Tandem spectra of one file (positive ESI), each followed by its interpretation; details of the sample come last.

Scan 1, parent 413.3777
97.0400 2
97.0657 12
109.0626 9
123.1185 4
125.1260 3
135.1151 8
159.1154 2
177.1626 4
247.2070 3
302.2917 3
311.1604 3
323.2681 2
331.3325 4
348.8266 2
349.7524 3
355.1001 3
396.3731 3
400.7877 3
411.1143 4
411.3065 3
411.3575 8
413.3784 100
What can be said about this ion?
Tentative composition C29H49O+. Retention 9.8 min.

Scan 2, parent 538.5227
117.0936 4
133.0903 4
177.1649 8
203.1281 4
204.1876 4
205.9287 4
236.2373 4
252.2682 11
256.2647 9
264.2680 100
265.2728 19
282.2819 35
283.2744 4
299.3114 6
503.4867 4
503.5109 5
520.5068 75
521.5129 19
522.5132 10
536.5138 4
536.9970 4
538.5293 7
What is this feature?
A weak lead: Cer 34:1;O2, C34H67NO3, [M+H]+. This scan alone may not settle the call. Confidence 0.69. Retention 9.8 min.
Peaks: 520.5068 C34H66NO2+ (loss of H2O); 264.2680 C18H34N+; 252.2682 C17H34N+; 236.2373 C16H30N+

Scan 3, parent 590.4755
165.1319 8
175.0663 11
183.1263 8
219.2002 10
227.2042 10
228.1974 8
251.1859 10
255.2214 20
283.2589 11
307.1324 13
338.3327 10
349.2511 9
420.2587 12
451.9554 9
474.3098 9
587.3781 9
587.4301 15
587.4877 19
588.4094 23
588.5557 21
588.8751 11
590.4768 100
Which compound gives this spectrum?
Tentative composition C34H65NNaO5+. This ion alone may not settle the call. Retention 9.8 min.

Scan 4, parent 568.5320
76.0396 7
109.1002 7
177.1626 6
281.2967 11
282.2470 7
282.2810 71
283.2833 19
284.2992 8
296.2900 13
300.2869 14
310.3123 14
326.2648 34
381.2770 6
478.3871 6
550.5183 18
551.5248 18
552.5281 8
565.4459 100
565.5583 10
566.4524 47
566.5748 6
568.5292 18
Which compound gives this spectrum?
Composition C35H70NO4+; not identified further. This scan alone may not settle the call. Much of the strong signal is not assigned to this ion. Retention 9.8 min.

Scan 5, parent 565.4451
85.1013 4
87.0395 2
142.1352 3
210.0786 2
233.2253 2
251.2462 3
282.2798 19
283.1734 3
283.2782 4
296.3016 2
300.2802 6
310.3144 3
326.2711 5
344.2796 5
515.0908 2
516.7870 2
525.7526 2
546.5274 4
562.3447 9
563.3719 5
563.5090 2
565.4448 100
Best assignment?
Tentative composition C32H62NaO6+. This ion alone may not settle the call. Retention 9.8 min.

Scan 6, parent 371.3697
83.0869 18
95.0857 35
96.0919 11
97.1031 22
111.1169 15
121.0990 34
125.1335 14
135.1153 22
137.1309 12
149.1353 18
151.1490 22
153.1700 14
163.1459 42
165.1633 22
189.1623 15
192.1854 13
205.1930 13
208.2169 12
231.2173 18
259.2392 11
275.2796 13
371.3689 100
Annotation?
Tentative composition C27H47+. This scan alone may not settle the call. Retention 9.8 min.

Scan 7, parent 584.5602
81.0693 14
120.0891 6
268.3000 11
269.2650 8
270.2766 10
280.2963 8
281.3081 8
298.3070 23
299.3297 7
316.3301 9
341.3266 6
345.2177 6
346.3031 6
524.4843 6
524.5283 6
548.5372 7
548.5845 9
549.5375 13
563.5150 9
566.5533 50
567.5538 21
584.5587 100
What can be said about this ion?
Composition C36H74NO4+; not identified further. Retention 9.8 min.

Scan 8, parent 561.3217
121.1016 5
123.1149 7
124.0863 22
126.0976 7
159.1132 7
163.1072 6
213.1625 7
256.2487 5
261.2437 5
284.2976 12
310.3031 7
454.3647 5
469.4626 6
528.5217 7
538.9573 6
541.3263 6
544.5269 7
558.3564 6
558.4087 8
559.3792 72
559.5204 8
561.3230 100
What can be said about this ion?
Low-mass fragments fit 163.1072 C6H15N2O3+, 124.0863 C6H10N3+, 121.1016 C9H13+. Formula: undetermined. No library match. Retention 9.8 min.

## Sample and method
Sample origin: Homo sapiens
MS platform: maXis impact HD
Preparation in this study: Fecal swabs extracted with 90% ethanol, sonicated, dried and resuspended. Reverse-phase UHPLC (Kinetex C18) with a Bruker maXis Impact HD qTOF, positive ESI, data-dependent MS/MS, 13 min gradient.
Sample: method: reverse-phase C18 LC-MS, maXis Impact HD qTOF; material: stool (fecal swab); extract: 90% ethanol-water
Project: American Gut Phase 1 - Metabolomics
MassIVE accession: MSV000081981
